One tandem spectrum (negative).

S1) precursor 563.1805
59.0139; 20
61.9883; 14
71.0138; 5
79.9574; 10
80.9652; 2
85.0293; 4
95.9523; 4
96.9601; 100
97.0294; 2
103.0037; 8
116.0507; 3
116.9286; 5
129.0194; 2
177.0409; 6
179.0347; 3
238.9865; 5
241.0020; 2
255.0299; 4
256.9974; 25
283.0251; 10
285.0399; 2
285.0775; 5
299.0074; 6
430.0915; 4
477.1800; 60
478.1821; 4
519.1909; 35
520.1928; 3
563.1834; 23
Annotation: Mass differences fit CO2 to 519.1909. Low-mass fragments fit 103.0037 C3H3O4-, 71.0138 C3H3O2-, 59.0139 C2H3O2-. Collision energy 27.5.

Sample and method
Study organism: Raphanus sativus
Mass spectrometer: Q Exactive
Study: Reference metabolome of Raphanus sativus, several tissues, redundant spectra removed
